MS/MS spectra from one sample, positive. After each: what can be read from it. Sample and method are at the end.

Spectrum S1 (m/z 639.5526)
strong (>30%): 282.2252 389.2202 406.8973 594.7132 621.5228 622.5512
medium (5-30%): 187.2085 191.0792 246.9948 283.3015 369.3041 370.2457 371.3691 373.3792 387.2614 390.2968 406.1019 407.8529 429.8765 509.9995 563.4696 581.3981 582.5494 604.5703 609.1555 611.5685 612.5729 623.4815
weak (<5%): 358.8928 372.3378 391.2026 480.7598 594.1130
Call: Ion formula probably C39H75O6+. A better scan would help confirm this. Much of the strong signal is not assigned to this ion. RT = 5932 s Collision energy 35.

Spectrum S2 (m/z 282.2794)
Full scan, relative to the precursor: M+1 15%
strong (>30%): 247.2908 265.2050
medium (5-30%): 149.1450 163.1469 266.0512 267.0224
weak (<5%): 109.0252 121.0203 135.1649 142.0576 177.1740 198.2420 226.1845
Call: Ion formula probably C18H36NO+. Much of the strong signal is not assigned to this ion. RT = 5945 s Collision energy 35.

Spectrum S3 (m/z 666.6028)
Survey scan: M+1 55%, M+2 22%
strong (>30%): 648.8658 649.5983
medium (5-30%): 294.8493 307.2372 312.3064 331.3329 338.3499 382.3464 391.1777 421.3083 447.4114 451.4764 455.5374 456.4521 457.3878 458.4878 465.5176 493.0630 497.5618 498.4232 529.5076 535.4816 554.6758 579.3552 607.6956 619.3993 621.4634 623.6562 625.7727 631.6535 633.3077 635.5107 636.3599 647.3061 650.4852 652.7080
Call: Ion formula probably C41H80NO5+. A better scan would help confirm this. Much of the strong signal is not assigned to this ion. RT = 5959 s Collision energy 35.

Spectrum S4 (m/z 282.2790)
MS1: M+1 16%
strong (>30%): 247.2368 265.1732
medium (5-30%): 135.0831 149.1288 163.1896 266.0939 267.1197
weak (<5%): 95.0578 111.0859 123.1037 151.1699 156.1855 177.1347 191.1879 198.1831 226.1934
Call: Ion formula probably C18H36NO+. Much of the strong signal is not assigned to this ion. RT = 5941 s Collision energy 35.

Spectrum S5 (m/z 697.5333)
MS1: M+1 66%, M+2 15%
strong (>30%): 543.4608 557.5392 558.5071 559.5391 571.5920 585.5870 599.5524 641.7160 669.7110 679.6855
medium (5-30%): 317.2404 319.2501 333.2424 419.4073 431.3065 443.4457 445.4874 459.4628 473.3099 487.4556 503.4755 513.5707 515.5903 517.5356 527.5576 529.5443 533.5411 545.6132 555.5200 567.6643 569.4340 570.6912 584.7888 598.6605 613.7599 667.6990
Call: Reads as inorganic or metal-containing ion. Estimated probability 0.65. RT = 5969 s Collision energy 35.

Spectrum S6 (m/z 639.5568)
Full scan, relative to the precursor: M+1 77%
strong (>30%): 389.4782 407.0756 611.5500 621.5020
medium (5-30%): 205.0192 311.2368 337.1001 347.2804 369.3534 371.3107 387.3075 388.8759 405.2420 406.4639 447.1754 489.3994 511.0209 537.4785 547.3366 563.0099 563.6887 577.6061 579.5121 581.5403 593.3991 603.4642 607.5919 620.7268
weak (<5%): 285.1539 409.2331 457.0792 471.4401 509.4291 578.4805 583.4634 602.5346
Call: Ion formula probably C39H75O6+. A better scan would help confirm this. Much of the strong signal is not assigned to this ion. RT = 5928 s Collision energy 35.

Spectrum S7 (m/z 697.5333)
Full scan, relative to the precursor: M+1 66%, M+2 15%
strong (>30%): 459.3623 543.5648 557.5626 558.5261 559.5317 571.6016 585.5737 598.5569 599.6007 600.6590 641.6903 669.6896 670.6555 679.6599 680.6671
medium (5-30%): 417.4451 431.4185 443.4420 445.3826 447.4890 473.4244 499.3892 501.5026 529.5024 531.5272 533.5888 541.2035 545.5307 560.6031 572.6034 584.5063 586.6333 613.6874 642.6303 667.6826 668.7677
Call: Reads as inorganic or metal-containing ion. Estimated probability 0.65. RT = 5969 s Collision energy 35.

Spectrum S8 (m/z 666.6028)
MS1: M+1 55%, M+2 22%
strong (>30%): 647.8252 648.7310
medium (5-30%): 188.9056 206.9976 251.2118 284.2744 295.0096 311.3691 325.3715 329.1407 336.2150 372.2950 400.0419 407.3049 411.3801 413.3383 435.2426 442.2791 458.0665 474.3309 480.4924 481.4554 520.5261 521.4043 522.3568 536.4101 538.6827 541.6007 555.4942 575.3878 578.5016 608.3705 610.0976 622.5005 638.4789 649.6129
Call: Ion formula probably C41H80NO5+. A better scan would help confirm this. Much of the strong signal is not assigned to this ion. RT = 5958 s Collision energy 35.

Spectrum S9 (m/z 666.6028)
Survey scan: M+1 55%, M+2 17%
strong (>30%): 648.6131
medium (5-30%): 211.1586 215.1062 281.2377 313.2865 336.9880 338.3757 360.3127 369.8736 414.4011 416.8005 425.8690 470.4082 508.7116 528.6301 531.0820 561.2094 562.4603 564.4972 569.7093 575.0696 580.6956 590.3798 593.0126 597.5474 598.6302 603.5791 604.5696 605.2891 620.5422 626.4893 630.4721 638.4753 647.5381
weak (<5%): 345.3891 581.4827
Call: Ion formula probably C41H80NO5+. A better scan would help confirm this. Much of the strong signal is not assigned to this ion. RT = 5954 s Collision energy 35.

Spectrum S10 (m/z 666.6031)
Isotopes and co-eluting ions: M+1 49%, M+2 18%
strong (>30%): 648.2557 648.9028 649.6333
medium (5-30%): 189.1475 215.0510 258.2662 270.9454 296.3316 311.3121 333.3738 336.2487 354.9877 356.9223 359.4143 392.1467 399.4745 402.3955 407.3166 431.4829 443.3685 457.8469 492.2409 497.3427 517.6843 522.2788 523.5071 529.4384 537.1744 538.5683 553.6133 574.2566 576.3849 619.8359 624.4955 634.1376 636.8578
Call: Ion formula probably C41H80NO5+. A better scan would help confirm this. Much of the strong signal is not assigned to this ion. RT = 5986 s Collision energy 35.

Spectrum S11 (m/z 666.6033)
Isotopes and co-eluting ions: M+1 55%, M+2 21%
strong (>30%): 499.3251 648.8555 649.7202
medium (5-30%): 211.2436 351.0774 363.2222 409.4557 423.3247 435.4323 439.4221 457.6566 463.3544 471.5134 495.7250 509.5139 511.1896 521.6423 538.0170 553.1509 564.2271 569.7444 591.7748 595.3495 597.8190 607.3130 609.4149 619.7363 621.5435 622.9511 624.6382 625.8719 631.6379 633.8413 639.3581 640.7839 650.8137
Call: Ion formula probably C41H80NO5+. A better scan would help confirm this. Much of the strong signal is not assigned to this ion. RT = 5929 s Collision energy 35.

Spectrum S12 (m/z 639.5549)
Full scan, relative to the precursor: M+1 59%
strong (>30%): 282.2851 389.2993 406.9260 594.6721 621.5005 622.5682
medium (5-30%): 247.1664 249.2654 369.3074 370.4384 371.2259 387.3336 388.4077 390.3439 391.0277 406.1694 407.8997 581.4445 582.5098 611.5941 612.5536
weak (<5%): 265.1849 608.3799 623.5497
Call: Ion formula probably C39H75O6+. A better scan would help confirm this. Much of the strong signal is not assigned to this ion. RT = 5937 s Collision energy 35.

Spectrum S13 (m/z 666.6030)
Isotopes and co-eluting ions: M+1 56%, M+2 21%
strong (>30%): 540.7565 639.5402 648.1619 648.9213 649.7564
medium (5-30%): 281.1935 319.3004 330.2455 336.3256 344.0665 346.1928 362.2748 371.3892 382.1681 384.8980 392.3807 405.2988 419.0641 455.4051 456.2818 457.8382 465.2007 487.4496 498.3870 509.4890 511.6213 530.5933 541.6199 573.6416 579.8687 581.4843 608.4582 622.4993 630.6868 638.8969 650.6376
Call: Ion formula probably C41H80NO5+. A better scan would help confirm this. Much of the strong signal is not assigned to this ion. RT = 5982 s Collision energy 35.

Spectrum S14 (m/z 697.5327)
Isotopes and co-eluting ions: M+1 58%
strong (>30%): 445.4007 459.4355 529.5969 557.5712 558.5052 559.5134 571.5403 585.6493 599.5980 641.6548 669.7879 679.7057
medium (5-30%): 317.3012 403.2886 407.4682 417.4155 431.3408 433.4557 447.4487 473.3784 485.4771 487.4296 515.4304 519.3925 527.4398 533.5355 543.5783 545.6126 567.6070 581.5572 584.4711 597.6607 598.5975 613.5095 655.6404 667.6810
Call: Reads as inorganic or metal-containing ion. Estimated probability 0.65. RT = 5966 s Collision energy 35.

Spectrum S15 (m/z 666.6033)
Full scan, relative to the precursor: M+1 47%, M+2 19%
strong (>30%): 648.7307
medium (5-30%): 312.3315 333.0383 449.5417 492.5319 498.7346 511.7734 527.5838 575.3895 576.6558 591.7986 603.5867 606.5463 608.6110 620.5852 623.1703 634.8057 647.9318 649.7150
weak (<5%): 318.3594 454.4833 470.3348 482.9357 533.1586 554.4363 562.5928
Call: Ion formula probably C41H80NO5+. A better scan would help confirm this. Much of the strong signal is not assigned to this ion. RT = 5950 s Collision energy 35.

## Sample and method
Listed for the study as a whole: Petroselinum crispum, blank sample
MS platform: LTQ-FT (Thermo Fisher Scientific)
Sample: cultivar: Paramount; organism: Petroselinum crispum; tissue: root; treatment: cultivation shelf grown
Dataset: LC-MS analysis of parsley
